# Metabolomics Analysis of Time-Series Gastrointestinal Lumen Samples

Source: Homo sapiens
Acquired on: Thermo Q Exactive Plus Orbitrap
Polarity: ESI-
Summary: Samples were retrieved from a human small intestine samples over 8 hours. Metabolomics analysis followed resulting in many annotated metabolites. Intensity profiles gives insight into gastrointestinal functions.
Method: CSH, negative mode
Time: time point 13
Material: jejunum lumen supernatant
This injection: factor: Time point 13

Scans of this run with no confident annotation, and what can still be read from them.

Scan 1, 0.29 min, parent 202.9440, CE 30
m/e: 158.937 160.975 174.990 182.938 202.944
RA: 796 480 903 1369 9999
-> Likely inorganic or metal-containing ion. Estimated probability 0.80.

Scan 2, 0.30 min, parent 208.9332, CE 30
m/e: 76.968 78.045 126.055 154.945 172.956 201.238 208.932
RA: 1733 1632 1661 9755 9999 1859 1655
assignment: - - - - [C7H3Cl2O- loss of HCl] - [C7H4Cl3O- precursor]
-> C7H4Cl3O-; most likely C7H5Cl3O as [M-H]-. No structure assigned. A better scan would help confirm this. Estimated probability 0.83.

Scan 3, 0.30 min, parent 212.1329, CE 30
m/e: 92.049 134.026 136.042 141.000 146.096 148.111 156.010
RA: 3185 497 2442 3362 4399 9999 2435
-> No formula scored well. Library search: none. The spectrum may be mixed.

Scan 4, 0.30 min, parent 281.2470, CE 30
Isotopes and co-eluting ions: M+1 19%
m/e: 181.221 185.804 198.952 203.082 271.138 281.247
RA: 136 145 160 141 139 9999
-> Ion formula probably C18H33O2-.

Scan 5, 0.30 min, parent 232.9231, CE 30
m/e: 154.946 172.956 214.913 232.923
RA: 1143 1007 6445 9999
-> Likely inorganic or metal-containing ion. Estimated probability 0.80.

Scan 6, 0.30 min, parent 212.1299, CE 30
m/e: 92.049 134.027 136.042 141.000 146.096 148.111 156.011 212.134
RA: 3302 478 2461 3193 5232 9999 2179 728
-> No formula scored well. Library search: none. The spectrum may be mixed.

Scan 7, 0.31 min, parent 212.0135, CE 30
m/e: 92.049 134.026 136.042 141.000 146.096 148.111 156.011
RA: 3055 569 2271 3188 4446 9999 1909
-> No formula scored well. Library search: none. The spectrum may be mixed.

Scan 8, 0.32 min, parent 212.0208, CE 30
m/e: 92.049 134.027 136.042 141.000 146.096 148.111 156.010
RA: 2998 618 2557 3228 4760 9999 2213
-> No formula scored well. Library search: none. The spectrum may be mixed.

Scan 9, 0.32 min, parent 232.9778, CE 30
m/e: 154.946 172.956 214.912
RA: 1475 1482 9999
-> Likely inorganic or metal-containing ion. Estimated probability 0.80. The spectrum may be mixed.

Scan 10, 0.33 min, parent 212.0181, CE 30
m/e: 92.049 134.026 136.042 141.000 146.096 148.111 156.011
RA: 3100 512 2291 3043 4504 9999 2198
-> No formula scored well. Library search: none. The spectrum may be mixed.

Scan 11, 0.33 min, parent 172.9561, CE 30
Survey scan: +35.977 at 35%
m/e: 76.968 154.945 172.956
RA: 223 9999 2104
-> Ion formula probably C7H3Cl2O-. Possibly formed in the source. Estimated probability 0.88.

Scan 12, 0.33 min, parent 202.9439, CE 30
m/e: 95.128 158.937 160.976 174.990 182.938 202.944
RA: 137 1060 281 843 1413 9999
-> Likely inorganic or metal-containing ion. Estimated probability 0.80.

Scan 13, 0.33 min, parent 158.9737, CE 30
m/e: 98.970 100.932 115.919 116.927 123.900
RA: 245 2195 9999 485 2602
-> Likely inorganic or metal-containing ion. Estimated probability 0.80.

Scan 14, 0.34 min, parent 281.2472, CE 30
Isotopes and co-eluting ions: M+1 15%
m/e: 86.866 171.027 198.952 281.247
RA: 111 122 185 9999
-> Ion formula probably C18H33O2-.

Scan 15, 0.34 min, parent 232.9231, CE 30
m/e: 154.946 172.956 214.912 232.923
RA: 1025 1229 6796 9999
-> Likely inorganic or metal-containing ion. Estimated probability 0.80.

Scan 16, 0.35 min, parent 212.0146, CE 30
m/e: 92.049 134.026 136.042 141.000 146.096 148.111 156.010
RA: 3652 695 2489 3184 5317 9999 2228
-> No formula scored well. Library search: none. The spectrum may be mixed.

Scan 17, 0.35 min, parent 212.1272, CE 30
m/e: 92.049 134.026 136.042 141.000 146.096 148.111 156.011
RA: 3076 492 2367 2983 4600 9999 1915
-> Precursor loses CH2O2 + H2O to 148.111. No formula scored well. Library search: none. The spectrum may be mixed.

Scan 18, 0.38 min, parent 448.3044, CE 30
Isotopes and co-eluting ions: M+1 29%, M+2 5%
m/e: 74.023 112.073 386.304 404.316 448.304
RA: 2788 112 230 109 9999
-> Composition C26H42NO5-; not identified further. A better scan would help confirm this.

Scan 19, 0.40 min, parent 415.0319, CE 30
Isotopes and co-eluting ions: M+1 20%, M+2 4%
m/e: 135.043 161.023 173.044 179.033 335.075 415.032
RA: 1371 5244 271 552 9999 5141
assignment: [C8H7O2-] [C9H5O3-] - [C9H7O4-] [C16H15O8- loss of SO3] [C16H15O11S- precursor]
-> Ion formula probably C16H15O11S-. Estimated probability 0.58.
Chance of each structure for C16H16O11S [M-H]-: O=C(C=Cc1ccc(O)c(O)c1)OC1CC(C(=O)O)=CC(O)C1OS(=O)(=O)O (27%) | other (73%)

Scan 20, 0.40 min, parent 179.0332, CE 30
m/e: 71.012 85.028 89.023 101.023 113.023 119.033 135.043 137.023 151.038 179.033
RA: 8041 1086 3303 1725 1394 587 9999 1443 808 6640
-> Ion formula probably C9H7O4-. Possibly formed in the source. The spectrum may be mixed.

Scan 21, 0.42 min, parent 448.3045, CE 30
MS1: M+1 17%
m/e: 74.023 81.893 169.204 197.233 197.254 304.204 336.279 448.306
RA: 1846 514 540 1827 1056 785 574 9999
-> Ion formula probably C26H42NO5-.

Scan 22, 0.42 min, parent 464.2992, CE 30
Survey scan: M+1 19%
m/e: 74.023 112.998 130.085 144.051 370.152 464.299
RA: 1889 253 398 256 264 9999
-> Composition C26H42NO6-; not identified further. A better scan would help confirm this.

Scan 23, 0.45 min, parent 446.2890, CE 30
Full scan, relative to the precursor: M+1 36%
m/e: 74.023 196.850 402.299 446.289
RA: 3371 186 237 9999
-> Ion formula probably C26H40NO5-.

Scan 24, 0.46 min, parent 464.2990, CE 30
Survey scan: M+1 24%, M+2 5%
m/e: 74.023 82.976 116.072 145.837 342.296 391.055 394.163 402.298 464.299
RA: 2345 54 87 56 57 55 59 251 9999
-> Composition C26H42NO6-; not identified further. A better scan would help confirm this.

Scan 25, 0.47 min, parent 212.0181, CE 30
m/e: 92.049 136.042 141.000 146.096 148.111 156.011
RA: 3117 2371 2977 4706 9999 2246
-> No formula scored well. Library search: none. The spectrum may be mixed.

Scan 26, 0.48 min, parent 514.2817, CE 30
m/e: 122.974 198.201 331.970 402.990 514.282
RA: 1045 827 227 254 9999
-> Tentatively Taurocholic acid, CC(CCC(=O)NCCS(=O)(=O)O)C1CCC2C3C(O)CC4CC(O)CCC4(C)C3CC(O)C12C or a related isomer (C26H45NO7S, [M-H]-).

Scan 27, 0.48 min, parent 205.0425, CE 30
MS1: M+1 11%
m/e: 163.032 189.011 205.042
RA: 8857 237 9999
assignment: [C8H7N2S- loss of C2H2O] - [C10H9N2OS- precursor]
-> C10H9N2OS-; most likely C10H10N2OS as [M-H]-. No structure assigned. Estimated probability 0.76.

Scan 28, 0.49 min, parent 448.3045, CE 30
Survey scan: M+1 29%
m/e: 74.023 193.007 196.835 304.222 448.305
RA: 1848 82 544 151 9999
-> Composition C26H42NO5-; not identified further.

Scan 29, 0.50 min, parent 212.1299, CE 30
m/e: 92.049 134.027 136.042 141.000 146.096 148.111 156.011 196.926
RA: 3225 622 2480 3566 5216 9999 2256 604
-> No formula scored well. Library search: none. The spectrum may be mixed.

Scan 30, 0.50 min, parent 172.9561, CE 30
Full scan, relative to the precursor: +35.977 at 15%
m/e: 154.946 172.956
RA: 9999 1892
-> Likely inorganic or metal-containing ion. Estimated probability 0.80.

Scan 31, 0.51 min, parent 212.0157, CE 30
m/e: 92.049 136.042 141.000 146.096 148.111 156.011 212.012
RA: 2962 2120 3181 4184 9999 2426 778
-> No formula scored well. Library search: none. The spectrum may be mixed.

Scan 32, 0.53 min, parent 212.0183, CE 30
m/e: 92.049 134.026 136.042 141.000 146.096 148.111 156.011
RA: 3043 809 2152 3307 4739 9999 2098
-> No formula scored well. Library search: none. The spectrum may be mixed.

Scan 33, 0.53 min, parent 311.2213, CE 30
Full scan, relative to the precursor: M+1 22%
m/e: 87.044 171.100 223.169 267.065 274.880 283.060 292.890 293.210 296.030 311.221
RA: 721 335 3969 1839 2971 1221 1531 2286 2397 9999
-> C18H31O4-; most likely C18H32O4 as [M-H]-. No structure assigned.

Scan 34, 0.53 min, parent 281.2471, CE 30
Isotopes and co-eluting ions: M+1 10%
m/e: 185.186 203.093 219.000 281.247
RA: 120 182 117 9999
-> Ion formula probably C18H33O2-.
